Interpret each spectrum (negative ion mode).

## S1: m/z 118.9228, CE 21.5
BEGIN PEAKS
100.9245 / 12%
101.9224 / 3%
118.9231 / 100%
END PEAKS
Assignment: Likely inorganic or metal-containing ion. This scan alone may not settle the call. The spectrum may be mixed. Retention time: 1212 s.

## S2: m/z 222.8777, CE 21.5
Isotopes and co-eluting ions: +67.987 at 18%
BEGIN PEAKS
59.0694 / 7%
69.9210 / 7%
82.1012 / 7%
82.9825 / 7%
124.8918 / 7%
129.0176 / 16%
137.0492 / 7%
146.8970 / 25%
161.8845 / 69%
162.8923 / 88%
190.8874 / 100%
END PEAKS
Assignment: Likely inorganic or metal-containing ion. Retention time: 1213 s.

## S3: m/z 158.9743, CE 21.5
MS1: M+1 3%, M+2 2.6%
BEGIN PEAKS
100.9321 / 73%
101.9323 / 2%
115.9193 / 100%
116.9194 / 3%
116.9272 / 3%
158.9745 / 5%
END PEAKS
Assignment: Likely inorganic or metal-containing ion. Retention time: 1213 s.

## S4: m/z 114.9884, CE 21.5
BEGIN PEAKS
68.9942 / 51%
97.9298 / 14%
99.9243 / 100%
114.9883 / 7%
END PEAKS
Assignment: Likely inorganic or metal-containing ion. This scan alone may not settle the call. The spectrum may be mixed. Retention time: 1213 s.

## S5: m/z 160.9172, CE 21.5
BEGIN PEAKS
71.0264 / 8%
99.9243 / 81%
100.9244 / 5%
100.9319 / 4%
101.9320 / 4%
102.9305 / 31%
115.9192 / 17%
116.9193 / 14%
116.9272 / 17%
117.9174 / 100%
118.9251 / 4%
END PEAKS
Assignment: Likely inorganic or metal-containing ion. The spectrum may be mixed. Retention time: 1214 s.

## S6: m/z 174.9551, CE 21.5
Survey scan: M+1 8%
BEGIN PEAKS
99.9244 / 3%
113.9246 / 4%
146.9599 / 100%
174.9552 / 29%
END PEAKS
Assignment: Likely inorganic or metal-containing ion. This scan alone may not settle the call. Retention time: 1214 s.

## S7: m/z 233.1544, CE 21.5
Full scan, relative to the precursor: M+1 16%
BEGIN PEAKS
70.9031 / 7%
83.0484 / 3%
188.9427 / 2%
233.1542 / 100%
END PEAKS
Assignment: Likely inorganic or metal-containing ion. This scan alone may not settle the call. Retention time: 1215 s.

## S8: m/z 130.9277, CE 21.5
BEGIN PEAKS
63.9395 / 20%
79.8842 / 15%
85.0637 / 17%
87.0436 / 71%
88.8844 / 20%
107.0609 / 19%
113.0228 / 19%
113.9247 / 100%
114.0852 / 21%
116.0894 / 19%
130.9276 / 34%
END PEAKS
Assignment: Likely inorganic or metal-containing ion. This scan alone may not settle the call. The spectrum may be mixed. Retention time: 1216 s.

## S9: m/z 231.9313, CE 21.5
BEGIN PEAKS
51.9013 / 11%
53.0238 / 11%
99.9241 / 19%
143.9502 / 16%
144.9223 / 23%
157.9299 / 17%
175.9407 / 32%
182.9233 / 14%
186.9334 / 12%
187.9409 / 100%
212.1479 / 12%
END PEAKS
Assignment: Likely inorganic or metal-containing ion. Retention time: 1216 s.

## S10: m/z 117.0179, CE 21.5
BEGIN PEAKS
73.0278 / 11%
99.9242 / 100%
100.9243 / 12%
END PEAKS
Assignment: Likely inorganic or metal-containing ion. The spectrum may be mixed. Retention time: 1217 s.

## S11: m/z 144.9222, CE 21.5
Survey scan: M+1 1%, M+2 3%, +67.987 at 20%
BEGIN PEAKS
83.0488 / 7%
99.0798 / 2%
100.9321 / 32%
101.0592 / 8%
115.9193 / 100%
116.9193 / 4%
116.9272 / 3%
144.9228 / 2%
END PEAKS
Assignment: Likely inorganic or metal-containing ion. Retention time: 1218 s.

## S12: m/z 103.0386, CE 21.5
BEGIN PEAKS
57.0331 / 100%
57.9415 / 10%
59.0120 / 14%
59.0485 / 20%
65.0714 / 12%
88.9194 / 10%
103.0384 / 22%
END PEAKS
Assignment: Mass differences fit CO2 to 59.0485, CH2O2 to 57.0331. Formula: undetermined. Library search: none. Retention time: 1218 s.

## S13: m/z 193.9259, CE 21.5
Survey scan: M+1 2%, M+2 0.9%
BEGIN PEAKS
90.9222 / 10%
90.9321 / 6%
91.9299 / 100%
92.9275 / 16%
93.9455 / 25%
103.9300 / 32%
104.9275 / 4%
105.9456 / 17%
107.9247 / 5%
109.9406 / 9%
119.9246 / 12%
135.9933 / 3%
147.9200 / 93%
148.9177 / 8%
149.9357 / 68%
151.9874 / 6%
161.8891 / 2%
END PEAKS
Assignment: Likely inorganic or metal-containing ion. Retention time: 1219 s.

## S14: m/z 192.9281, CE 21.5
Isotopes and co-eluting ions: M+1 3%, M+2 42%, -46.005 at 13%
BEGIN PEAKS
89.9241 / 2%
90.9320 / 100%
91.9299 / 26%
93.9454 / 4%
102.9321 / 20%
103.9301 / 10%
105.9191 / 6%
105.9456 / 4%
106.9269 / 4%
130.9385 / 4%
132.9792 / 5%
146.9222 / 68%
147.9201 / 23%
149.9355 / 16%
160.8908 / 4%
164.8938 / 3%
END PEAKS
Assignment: Likely inorganic or metal-containing ion. Retention time: 1219 s.

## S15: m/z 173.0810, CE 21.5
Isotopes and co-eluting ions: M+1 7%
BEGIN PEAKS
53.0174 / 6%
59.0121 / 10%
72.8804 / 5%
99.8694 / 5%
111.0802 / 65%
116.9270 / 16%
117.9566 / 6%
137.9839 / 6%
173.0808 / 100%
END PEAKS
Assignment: Likely inorganic or metal-containing ion. This scan alone may not settle the call. Retention time: 1219 s.

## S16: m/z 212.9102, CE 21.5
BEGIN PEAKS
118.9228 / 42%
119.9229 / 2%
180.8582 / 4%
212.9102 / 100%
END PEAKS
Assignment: Likely inorganic or metal-containing ion. Retention time: 1220 s.

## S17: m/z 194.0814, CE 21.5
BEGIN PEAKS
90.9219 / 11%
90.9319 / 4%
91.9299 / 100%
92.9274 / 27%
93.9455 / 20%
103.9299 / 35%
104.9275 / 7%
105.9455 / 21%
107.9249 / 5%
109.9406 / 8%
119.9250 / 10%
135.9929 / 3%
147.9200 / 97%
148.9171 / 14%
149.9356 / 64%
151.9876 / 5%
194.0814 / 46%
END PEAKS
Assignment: Likely inorganic or metal-containing ion. The spectrum may be mixed. Retention time: 1220 s.

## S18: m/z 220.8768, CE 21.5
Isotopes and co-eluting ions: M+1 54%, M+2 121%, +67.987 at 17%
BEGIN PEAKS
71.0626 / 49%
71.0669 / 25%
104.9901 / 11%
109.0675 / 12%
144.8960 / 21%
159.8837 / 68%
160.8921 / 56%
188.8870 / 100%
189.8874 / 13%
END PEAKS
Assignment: Likely inorganic or metal-containing ion. Retention time: 1220 s.

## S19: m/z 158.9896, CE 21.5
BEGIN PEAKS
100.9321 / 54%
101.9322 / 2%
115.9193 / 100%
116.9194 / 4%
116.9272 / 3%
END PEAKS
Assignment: Likely inorganic or metal-containing ion. The spectrum may be mixed. Retention time: 1220 s.

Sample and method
Sample origin: Solanum lycopersicum
Mass spectrometer: Thermo Q Exactive Plus Orbitrap
Study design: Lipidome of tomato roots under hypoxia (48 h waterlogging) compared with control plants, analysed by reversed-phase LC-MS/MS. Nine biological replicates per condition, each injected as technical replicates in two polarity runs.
Treatment: control (no waterlogging)
Extract: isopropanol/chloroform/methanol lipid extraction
Strain: Moneymaker
Method: C30 reversed phase, negative mode
Material: roots
Title: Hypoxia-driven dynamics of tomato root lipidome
